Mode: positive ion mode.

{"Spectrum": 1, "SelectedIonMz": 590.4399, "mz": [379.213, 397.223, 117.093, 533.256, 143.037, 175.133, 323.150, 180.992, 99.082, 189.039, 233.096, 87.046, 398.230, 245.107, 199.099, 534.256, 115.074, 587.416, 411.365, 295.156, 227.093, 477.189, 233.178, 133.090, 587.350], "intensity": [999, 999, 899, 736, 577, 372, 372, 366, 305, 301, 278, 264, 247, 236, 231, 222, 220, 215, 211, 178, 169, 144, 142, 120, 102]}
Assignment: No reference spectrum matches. Formula candidates: C35H60NO6+ (72% of fragment height). Low-mass fragments fit 87.046 C4H7O2+. RT = 8.3 min

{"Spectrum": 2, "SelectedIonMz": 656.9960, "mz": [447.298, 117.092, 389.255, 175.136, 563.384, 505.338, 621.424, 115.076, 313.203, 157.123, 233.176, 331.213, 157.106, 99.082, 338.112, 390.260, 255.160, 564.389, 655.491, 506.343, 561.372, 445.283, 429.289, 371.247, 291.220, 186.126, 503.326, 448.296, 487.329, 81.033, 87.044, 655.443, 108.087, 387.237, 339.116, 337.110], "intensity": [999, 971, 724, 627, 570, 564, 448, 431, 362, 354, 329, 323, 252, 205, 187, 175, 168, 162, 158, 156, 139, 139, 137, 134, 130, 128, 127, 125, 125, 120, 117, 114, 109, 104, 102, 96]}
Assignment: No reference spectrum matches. No confident formula. Low-mass fragments fit 87.044 C4H7O2+. RT = 8.9 min

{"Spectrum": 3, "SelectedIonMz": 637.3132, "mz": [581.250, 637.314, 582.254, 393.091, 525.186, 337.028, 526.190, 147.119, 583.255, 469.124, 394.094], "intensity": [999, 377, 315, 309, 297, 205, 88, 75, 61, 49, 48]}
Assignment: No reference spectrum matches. Formula candidates: C29H49O15+ (93% of fragment height). Precursor loses C4H8 to 581.250. RT = 8.3 min

{"Spectrum": 4, "SelectedIonMz": 365.1399, "mz": [365.140, 145.103, 147.119, 159.119, 95.087, 109.102, 133.101, 173.134, 107.086, 131.087, 157.105, 81.069, 243.107, 105.072, 117.074, 247.244, 171.117, 93.070, 199.151, 149.030, 105.036, 215.183, 161.136, 135.115, 144.096, 123.114], "intensity": [999, 166, 162, 126, 115, 64, 58, 52, 49, 48, 46, 42, 42, 40, 39, 36, 34, 33, 33, 29, 26, 24, 24, 23, 23, 22], "ann": ["precursor", "C11H13+", "C11H15+", "C12H15+", "C7H11+", "C8H13+", "C10H13+", "", "C8H11+", "C10H11+", "", "C6H9+", "", "C8H9+", "", "", "C13H15+", "C7H9+", "", "", "C7H5O+", "", "", "", "", ""]}
Assignment: Ion formula probably C22H21O5+. (p = 0.68). RT = 8.8 min

{"Spectrum": 5, "SelectedIonMz": 630.4524, "mz": [117.093, 175.135, 389.254, 447.297, 233.178, 505.341, 563.381, 621.425, 313.201, 331.215, 115.076, 448.303, 157.122, 99.082, 429.286, 371.246, 186.126, 627.431, 506.344, 255.160, 291.219, 87.044, 108.087, 564.388, 81.034, 390.260, 561.369, 622.430, 487.325, 445.281, 545.371, 332.217, 619.411, 118.096, 176.139], "intensity": [999, 671, 651, 621, 394, 394, 367, 341, 324, 243, 188, 188, 173, 168, 165, 160, 152, 147, 146, 139, 132, 121, 118, 118, 114, 106, 106, 105, 96, 75, 72, 71, 67, 63, 59], "ann": ["C6H13O2+", "C9H19O3+", "", "", "C12H25O4+", "", "", "", "C17H29O5+", "", "C6H11O2+", "", "", "C6H11O+", "", "C20H35O6+", "C8H16N3O2+", "", "", "", "C15H31O5+", "C4H7O2+", "", "C34H50N3O4+ loss of C2H10O2", "C5H5O+", "", "", "", "", "", "C35H49N2O3+ loss of CH11NO3", "", "", "", ""]}
Assignment: Ion formula probably C36H60N3O6+. This spectrum alone may not be enough to confirm it. (p = 0.52). RT = 8.6 min

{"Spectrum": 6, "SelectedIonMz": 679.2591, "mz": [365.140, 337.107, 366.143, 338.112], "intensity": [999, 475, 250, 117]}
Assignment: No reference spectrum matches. Formula candidates: C33H43O15+ (92% of fragment height). RT = 8.4 min

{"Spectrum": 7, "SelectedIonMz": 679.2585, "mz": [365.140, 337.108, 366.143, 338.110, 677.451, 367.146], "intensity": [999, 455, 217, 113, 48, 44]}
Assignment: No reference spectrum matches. Formula candidates: C31H44NaO15+ (90% of fragment height). RT = 8.6 min

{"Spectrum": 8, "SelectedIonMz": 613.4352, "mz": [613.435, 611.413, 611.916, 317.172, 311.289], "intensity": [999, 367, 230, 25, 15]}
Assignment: Ion formula probably C32H62NaO9+. This ion alone may not settle the call. RT = 8.6 min

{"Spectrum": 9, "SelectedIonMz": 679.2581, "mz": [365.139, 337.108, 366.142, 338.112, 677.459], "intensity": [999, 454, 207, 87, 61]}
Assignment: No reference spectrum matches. Formula candidates: C33H43O15+ (83% of fragment height); C31H44NaO15+ (86% of fragment height). RT = 8.7 min

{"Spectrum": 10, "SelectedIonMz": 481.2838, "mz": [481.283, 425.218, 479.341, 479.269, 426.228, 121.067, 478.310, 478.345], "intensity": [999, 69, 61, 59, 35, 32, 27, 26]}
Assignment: Ion formula probably C32H37N2O2+. A better scan would help confirm this. RT = 8.3 min

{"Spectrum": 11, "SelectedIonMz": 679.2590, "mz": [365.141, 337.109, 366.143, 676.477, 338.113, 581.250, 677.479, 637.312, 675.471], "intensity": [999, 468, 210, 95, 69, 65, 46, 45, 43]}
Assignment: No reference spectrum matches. Formula candidates: C33H43O15+ (72% of fragment height); C31H44NaO15+ (74% of fragment height). RT = 8.3 min

{"Spectrum": 12, "SelectedIonMz": 629.4434, "mz": [115.076, 387.238, 311.185, 445.282, 117.093, 99.083, 97.065, 627.445, 503.330, 185.116, 619.413, 175.135, 231.163, 329.198, 626.409, 369.227, 626.927, 157.123, 156.098, 501.307, 173.119, 427.271, 485.316, 267.016, 446.281, 116.078, 561.366, 337.105, 506.342, 233.178, 234.176, 447.292, 601.396, 388.248, 505.339, 313.194], "intensity": [999, 285, 188, 142, 140, 136, 132, 123, 123, 106, 103, 97, 92, 81, 80, 76, 76, 72, 68, 66, 66, 66, 62, 60, 59, 57, 56, 52, 51, 48, 48, 47, 45, 44, 44, 42], "ann": ["C6H11O2+", "", "", "", "C6H13O2+", "C6H11O+", "C6H9O+", "", "", "", "", "C9H19O3+", "C12H23O4+", "", "", "", "", "C9H17O2+", "", "", "C9H17O3+", "", "", "", "", "", "", "", "", "C12H25O4+", "", "", "", "", "", ""]}
Assignment: Ion formula probably C36H62NaO7+. A better scan would help confirm this. (p = 0.58). RT = 8.7 min

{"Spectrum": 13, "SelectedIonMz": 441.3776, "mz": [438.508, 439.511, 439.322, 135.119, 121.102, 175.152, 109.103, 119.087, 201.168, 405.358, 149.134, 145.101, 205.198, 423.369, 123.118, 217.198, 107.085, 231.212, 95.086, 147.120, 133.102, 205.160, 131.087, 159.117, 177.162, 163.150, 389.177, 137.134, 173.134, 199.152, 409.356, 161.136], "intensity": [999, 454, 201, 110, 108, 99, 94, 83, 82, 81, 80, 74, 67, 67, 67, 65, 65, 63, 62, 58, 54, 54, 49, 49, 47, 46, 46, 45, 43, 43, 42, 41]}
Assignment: The ion is C30H49O2+. A better scan would help confirm this. Much of the strong signal is not assigned to this ion. RT = 8.3 min

{"Spectrum": 14, "SelectedIonMz": 551.3268, "mz": [551.326, 549.309, 449.258, 477.250, 451.270, 495.261, 478.254, 493.240, 133.087, 450.256, 421.186, 157.014, 177.114, 452.271, 548.371, 393.185, 496.262, 89.061, 129.021, 85.102, 391.175, 139.005, 494.253, 422.202, 261.112, 327.210, 337.110, 477.170, 395.205, 175.021], "intensity": [999, 136, 83, 74, 58, 46, 34, 30, 27, 22, 17, 16, 15, 13, 12, 10, 10, 10, 9, 9, 8, 8, 8, 8, 7, 7, 7, 7, 7, 7], "ann": ["precursor", "", "", "C30H34FO4+ loss of C3H10N2", "", "", "", "", "", "", "C26H26FO4+", "", "", "", "", "", "", "", "", "C6H13+", "C25H24FO3+", "", "", "", "", "", "", "", "C25H28FO3+", ""]}
Assignment: Likely formula C33H43FN2O4 ([M+H]+, ion C33H44FN2O4+). A better scan would help confirm this. (p = 0.71). RT = 8.4 min.
Structure candidates for C33H43FN2O4 [M+H]+, most likely first: 0.27 Cc1nc2c(cc(C3CCC(C)(C)CC3)n2C)c(-c2cc(F)c3c(c2C)CCCO3)c1C(OC(C)(C)C)C(=O)O | 0.73 not listed

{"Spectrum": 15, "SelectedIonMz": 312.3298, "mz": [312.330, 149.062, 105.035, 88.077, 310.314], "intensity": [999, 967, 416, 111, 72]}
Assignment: The ion is C20H42NO+. A better scan would help confirm this. RT = 8.9 min

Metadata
Source: Homo sapiens
Mass spectrometer: maXis
Preparation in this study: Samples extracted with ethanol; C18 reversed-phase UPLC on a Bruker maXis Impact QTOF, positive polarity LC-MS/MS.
Method: C18 RP-UPLC maXis Impact positive mode
Clinical group: healthy late preterm infant
Material: oral cavity swab
